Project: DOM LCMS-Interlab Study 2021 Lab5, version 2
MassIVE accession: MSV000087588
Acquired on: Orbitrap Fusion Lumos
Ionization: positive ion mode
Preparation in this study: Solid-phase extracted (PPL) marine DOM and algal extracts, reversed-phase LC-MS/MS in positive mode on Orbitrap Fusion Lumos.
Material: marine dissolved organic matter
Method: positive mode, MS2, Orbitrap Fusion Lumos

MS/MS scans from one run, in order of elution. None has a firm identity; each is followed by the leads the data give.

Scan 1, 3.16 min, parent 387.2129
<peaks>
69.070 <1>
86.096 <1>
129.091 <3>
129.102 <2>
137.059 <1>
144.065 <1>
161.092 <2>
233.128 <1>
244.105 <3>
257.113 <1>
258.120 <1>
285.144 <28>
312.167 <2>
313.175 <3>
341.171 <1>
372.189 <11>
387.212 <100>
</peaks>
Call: Formula candidates: C18H31N2O7+ 0.58. If right, neutral C18H30N2O7, [M+H]+. If C18H31N2O7+: fragment formulas: 341.171 C16H25N2O6+, 313.175 C15H25N2O5+, 285.144 C13H21N2O5+, 257.113 C11H17N2O5+, 161.092 C6H13N2O3+, 144.065 C6H10NO3+, 137.059 C8H9O2+, 129.102 C6H13N2O+, 129.091 C7H13O2+, 86.096 C5H12N+.

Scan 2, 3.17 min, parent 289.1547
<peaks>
84.044 <3>
86.096 <15> (C5H12N+)
116.070 <5> (C5H10NO2+)
144.065 <7> (C6H10NO3+)
176.092 <18>
214.110 <4>
229.133 <13> (C14H17N2O+ (loss of C2H4O2))
242.105 <5>
257.128 <100> (C15H17N2O2+ (loss of CH4O))
271.108 <14>
289.155 <29> (C16H21N2O3+ (precursor))
</peaks>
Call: Tentatively COC(=O)c1ccc(C)cc1C1=NC(C)(C(C)C)C(=O)N1 (C16H20N2O3, [M+H]+).
Chance of each structure for C16H20N2O3 [M+H]+: 0.59 COC(=O)c1ccc(C)cc1C1=NC(C)(C(C)C)C(=O)N1; 0.16 Imazamethabenz methyl (meta), COC(=O)c1cc(C)ccc1C1=NC(C)(C(C)C)C(=O)N1; 0.06 Rollipyrrole, C=CC1=C(C)C(=O)NC1(C=C1NC(=O)C(CC)=C1C)OC; 0.04 CCC1=C(C)C(=O)NC1=Cc1[nH]c(C)c(C(=O)OC)c1C; 0.15 other

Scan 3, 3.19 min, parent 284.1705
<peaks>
59.049 <23> (C3H7O+)
87.044 <4>
89.059 <18> (C4H9O2+)
117.054 <100> (C5H9O3+)
133.086 <13> (C6H13O3+)
161.081 <3>
210.149 <8>
267.144 <13> (C11H23O7+ (loss of NH3))
</peaks>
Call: Tentatively COC(=O)COCCOCCOCCOCCO (C11H22O7, [M+NH4]+).
Chance of each structure for C11H22O7 [M+NH4]+: 0.67 COC(=O)COCCOCCOCCOCCO; 0.33 other

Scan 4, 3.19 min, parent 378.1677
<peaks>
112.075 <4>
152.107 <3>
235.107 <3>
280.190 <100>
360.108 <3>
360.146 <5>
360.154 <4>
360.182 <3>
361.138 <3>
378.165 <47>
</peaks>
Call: Losses from the precursor: H3PO4 to 280.190. Formula candidates: C16H29NO7P+ 0.44.

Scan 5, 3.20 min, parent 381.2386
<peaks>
95.085 <22> (C7H11+)
105.070 <100> (C8H9+)
106.073 <65>
109.101 <31> (C8H13+)
110.104 <17>
118.050 <20> (C4H8NO3+)
119.085 <54> (C9H11+)
120.089 <38>
145.101 <15> (C11H13+)
202.167 <21>
212.151 <17>
229.159 <16> (C16H21O+)
230.162 <59>
246.185 <21> (C16H24NO+)
247.189 <97>
304.118 <18>
347.114 <16>
350.124 <15>
364.103 <26>
364.141 <39>
364.177 <17>
365.134 <22>
</peaks>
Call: Best ion formula, uncertain: C20H33N2O5+. Another ion of the same compound would help confirm this.

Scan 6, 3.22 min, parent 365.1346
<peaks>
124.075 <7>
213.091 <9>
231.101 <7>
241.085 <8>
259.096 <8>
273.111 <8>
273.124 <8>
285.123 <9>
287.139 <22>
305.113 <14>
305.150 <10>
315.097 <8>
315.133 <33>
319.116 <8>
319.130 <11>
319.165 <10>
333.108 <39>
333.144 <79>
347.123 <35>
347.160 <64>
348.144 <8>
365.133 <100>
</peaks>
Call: Losses from the precursor: H2O to 347.123, CH4O to 333.108, C2H4O2 to 305.113. Fragments with one fitting formula: 124.075 C7H10NO+.

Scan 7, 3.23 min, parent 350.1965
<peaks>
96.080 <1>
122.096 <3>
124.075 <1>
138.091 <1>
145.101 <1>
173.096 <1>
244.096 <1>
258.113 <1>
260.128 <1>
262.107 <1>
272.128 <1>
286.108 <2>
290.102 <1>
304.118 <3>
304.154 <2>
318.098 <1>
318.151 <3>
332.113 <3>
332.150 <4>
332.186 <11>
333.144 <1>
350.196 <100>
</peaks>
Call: Best ion formula, uncertain: C19H28NO5+. A better scan would help confirm this.

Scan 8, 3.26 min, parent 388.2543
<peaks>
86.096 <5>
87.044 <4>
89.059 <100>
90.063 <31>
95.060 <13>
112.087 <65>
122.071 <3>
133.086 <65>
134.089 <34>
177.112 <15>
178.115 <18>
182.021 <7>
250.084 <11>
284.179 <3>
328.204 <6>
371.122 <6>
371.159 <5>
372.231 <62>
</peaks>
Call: [M+NH4]+ of C16H34O9, probably Octaethylene glycol, OCCOCCOCCOCCOCCOCCOCCOCCO. Some main peaks are unassigned, so the spectrum may be mixed.

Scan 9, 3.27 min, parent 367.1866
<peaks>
124.076 <1> (C7H10NO+)
201.090 <1> (C13H13O2+)
221.128 <2> (C12H17N2O2+)
229.086 <1>
231.101 <1> (C14H15O3+)
233.128 <17> (C13H17N2O2+)
243.101 <1> (C15H15O3+)
271.096 <1> (C16H15O4+ (loss of C2H12N2O2))
289.119 <1>
303.121 <1> (C17H19O5+ (loss of CH8N2O))
307.129 <1> (C15H19N2O5+ (loss of C3H8O))
317.116 <2>
321.146 <1>
322.129 <1> (C16H20NO6+ (loss of C2H7N))
332.113 <1>
335.123 <4>
335.160 <2> (C17H23N2O5+ (loss of CH4O))
349.103 <1>
349.139 <5>
349.175 <2> (C18H25N2O5+ (loss of H2O))
350.123 <2>
367.186 <100> (C18H27N2O6+ (precursor))
</peaks>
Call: Best ion formula, uncertain: C18H27N2O6+. Another ion of the same compound would help confirm this.

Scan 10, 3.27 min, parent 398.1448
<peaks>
70.065 <24>
116.070 <54>
203.106 <15> (C13H15O2+)
213.090 <15> (C14H13O2+)
229.085 <15> (C14H13O3+)
243.101 <17> (C15H15O3+)
247.096 <20> (C14H15O4+)
271.096 <17> (C16H15O4+)
289.106 <15> (C16H17O5+)
297.063 <19> (C16H11NO5+•)
303.085 <17> (C16H15O6+ (loss of C2H9NO3))
317.101 <19> (C17H17O6+ (loss of CH7NO3))
335.111 <18> (C17H19O7+ (loss of CH5NO2))
353.137 <20>
363.107 <26> (C18H19O8+ (loss of H2O + NH3))
364.106 <19>
367.105 <100>
367.149 <20>
381.132 <28>
381.165 <27>
382.114 <23>
382.152 <18>
</peaks>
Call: The ion is C18H24NO9+.

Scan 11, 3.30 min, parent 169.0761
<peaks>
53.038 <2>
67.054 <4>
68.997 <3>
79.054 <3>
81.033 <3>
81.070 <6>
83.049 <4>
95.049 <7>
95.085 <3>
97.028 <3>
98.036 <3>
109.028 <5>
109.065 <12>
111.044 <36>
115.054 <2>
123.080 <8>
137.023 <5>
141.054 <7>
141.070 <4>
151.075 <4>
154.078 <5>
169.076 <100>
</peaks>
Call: Fragments with one fitting formula: 141.070 C11H9+, 115.054 C9H7+, 95.085 C7H11+, 81.070 C6H9+, 79.054 C6H7+, 67.054 C5H7+, 53.038 C4H5+.

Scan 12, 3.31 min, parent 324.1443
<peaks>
124.075 <39> (C7H10NO+)
150.055 <28> (C8H8NO2+)
159.080 <33> (C11H11O+)
162.091 <27> (C10H12NO+)
173.096 <28> (C12H13O+)
182.081 <44> (C9H12NO3+)
201.091 <28> (C13H13O2+)
205.086 <30> (C12H13O3+)
219.113 <27>
233.128 <58>
247.108 <37>
248.128 <27> (C14H18NO3+ (loss of C2H4O3))
262.107 <30> (C14H16NO4+ (loss of C2H6O2))
265.119 <54>
275.103 <27>
279.135 <57>
280.118 <42> (C14H18NO5+ (loss of C2H4O))
280.154 <31> (C15H22NO4+ (loss of CO2))
293.113 <87>
293.149 <31>
307.129 <100>
308.113 <52> (C15H18NO6+ (loss of CH4))
</peaks>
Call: Best ion formula, uncertain: C16H22NO6+. Another ion of the same compound would help confirm this.

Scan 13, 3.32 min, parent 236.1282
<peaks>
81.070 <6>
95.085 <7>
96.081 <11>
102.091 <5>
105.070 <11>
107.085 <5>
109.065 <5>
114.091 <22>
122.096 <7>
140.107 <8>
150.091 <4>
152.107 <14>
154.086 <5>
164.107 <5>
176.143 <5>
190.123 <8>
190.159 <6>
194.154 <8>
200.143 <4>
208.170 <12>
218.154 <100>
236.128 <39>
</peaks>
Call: The ion is C13H18NO3+.

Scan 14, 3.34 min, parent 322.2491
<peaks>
59.060 <3>
69.069 <5> (C5H9+)
96.080 <17> (C6H10N+)
113.107 <19> (C6H13N2+)
114.091 <30> (C6H12NO+)
209.165 <68> (C12H21N2O+)
226.191 <10> (C12H24N3O+ (loss of C6H8O))
322.249 <100> (C18H32N3O2+ (precursor))
</peaks>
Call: Best ion formula, uncertain: C18H32N3O2+.

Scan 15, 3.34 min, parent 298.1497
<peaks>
58.065 <4>
59.049 <21> (C3H7O+)
103.039 <18> (C4H7O3+)
103.075 <15> (C5H11O2+)
117.054 <100> (C5H9O3+)
161.081 <5> (C7H13O4+)
192.102 <3>
220.097 <7>
223.117 <5> (C9H19O6+ (loss of C2H5NO2))
234.112 <3>
235.117 <4>
238.107 <7>
248.055 <4>
248.092 <12>
252.123 <5>
262.107 <4>
266.102 <5>
280.081 <7>
280.118 <14>
280.191 <3>
</peaks>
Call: Tentatively COC(=O)COCCOCCOCCOCC(=O)O (C11H20O8, [M+NH4]+). Likely class: Carboxylic acids and derivatives.
Chance of each structure for C11H20O8 [M+NH4]+: 0.51 COC(=O)COCCOCCOCCOCC(=O)O; 0.49 other

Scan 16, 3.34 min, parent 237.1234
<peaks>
93.070 <4> (C7H9+)
105.070 <6> (C8H9+)
107.085 <4> (C8H11+)
114.091 <6> (C6H12NO+)
115.094 <5>
120.080 <100> (C8H10N+)
121.065 <7> (C8H9O+)
135.080 <5> (C9H11O+)
149.059 <4> (C9H9O2+ (loss of C3H8N2O))
153.110 <5>
163.075 <7> (C10H11O2+ (loss of C2H6N2O))
177.054 <5> (C10H9O3+ (loss of C2H8N2))
177.091 <5> (C11H13O2+ (loss of CH4N2O))
177.102 <16> (C10H13N2O+ (loss of C2H4O2))
180.102 <32> (C10H14NO2+ (loss of C2H3NO))
191.070 <5> (C11H11O3+ (loss of CH6N2))
195.076 <5> (C9H11N2O3+ (loss of C3H6))
209.173 <5>
219.076 <5>
219.113 <4> (C12H15N2O2+ (loss of H2O))
219.157 <55>
237.124 <12> (C12H17N2O3+ (precursor))
</peaks>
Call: [M+H]+ of C12H16N2O3; a weak lead is methyl (2S)-2-[(2-aminoacetyl)amino]-3-phenylpropanoate, COC(=O)C(Cc1ccccc1)NC(=O)CN or something close to it. Likely class: Carboxylic acids and derivatives.
Chance of each structure for C12H16N2O3 [M+H]+: 0.52 methyl (2S)-2-[(2-aminoacetyl)amino]-3-phenylpropanoate, COC(=O)C(Cc1ccccc1)NC(=O)CN; 0.48 other

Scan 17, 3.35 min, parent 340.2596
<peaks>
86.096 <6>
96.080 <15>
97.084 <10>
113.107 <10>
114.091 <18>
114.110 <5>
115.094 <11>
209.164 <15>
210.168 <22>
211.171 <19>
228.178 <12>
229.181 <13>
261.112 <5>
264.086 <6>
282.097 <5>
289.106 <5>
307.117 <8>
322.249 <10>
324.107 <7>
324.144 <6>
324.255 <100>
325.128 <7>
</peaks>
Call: The ion is C18H34N3O3+. A better scan would help confirm this. Some main peaks are unassigned, so the spectrum may be mixed.

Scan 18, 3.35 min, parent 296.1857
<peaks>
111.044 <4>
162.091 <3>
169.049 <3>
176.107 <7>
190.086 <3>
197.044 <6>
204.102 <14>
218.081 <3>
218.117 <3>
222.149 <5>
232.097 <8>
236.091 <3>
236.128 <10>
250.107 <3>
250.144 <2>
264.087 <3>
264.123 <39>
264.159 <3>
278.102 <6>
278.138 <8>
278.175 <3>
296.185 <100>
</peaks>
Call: Fragments with one fitting formula: 169.049 C8H9O4+, 111.044 C6H7O2+.

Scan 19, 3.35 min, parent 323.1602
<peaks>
59.060 <12> (C2H7N2+)
96.080 <13> (C6H10N+)
113.107 <10> (C6H13N2+)
114.091 <13> (C6H12NO+)
189.091 <7> (C12H13O2+)
202.122 <10> (C13H16NO+)
209.164 <14> (C12H21N2O+)
210.168 <30>
217.085 <7> (C13H13O3+)
217.097 <7> (C12H13N2O2+)
246.112 <10> (C14H16NO3+ (loss of C2H7NO2))
249.123 <7> (C13H17N2O3+ (loss of C3H6O2))
259.107 <11> (C14H15N2O3+ (loss of C2H8O2))
263.103 <7> (C13H15N2O4+ (loss of C3H8O))
273.123 <15> (C15H17N2O3+ (loss of CH6O2))
274.107 <13> (C15H16NO4+ (loss of CH7NO))
277.119 <6>
291.097 <7>
291.133 <29> (C15H19N2O4+ (loss of CH4O))
305.113 <11>
305.149 <20> (C16H21N2O4+ (loss of H2O))
323.160 <100> (C16H23N2O5+ (precursor))
</peaks>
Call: The ion is C16H23N2O5+. A better scan would help confirm this.

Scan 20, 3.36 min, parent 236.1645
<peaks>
105.070 <20> (C8H9+)
106.073 <11>
107.085 <10> (C8H11+)
114.091 <10> (C6H12NO+)
120.080 <100> (C8H10N+)
121.065 <17> (C8H9O+)
131.085 <11> (C10H11+)
135.080 <12> (C9H11O+)
149.059 <13> (C9H9O2+ (loss of C5H13N))
149.096 <12> (C10H13O+ (loss of C4H9NO))
159.080 <12> (C11H11O+ (loss of C3H11NO))
163.075 <17> (C10H11O2+ (loss of C4H11N))
177.054 <17>
177.091 <16> (C11H13O2+ (loss of C3H9N))
177.102 <19>
180.102 <36> (C10H14NO2+ (loss of C4H8))
191.070 <14>
191.106 <13> (C12H15O2+ (loss of C2H7N))
195.076 <10>
205.097 <11>
219.101 <10>
219.157 <77>
</peaks>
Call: Likely formula C14H21NO2 ([M+H]+, ion C14H22NO2+).

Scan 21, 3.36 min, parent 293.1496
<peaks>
124.075 <4> (C7H10NO+)
136.075 <4> (C8H10NO+)
145.100 <4> (C11H13+)
159.080 <4> (C11H11O+)
161.131 <4> (C12H17+)
173.095 <5> (C12H13O+)
187.074 <5> (C12H11O2+)
187.111 <6> (C13H15O+)
201.090 <4>
202.121 <5>
204.137 <5> (C13H18NO+ (loss of C2H3NO3))
233.079 <5>
233.127 <6> (C13H17N2O2+ (loss of C2H4O2))
247.095 <5>
247.143 <5> (C14H19N2O2+ (loss of CH2O2))
248.127 <12>
261.086 <5>
261.122 <17>
275.102 <5>
275.138 <14> (C15H19N2O3+ (loss of H2O))
276.121 <6>
293.148 <100> (C15H21N2O4+ (precursor))
</peaks>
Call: Likely formula C15H20N2O4 ([M+H]+, ion C15H21N2O4+).
Chance of each structure for C15H20N2O4 [M+H]+: 0.18 Bripiodionen, CC(C)C1OC(=C2C(=O)C(CC(N)=O)N=C2O)C=CC1C; 0.12 Epiderstatin, CC1CC(C)C(O)=NC1=CC(=O)CC1CC(=O)N=C(O)C1; 0.70 other

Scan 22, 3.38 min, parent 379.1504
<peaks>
201.091 <6> (C13H13O2+)
213.091 <5> (C14H13O2+)
215.106 <5> (C14H15O2+)
241.086 <6> (C15H13O3+)
245.117 <5> (C15H17O3+)
259.096 <5> (C15H15O4+)
269.117 <5> (C17H17O3+)
273.112 <5> (C16H17O4+)
287.091 <5> (C16H15O5+ (loss of C2H8N2O2))
301.118 <7> (C16H17N2O4+ (loss of C2H6O3))
315.123 <6>
319.128 <11> (C16H19N2O5+ (loss of C2H4O2))
329.113 <7> (C17H17N2O5+ (loss of CH6O2))
333.097 <5> (C17H17O7+ (loss of CH6N2))
333.132 <6>
347.124 <25> (C17H19N2O6+ (loss of CH4O))
347.160 <7>
361.101 <5>
361.138 <26> (C18H21N2O6+ (loss of H2O))
361.176 <9>
362.124 <5> (C18H20NO7+ (loss of NH3))
379.150 <100> (C18H23N2O7+ (precursor))
</peaks>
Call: Best ion formula, uncertain: C18H23N2O7+.
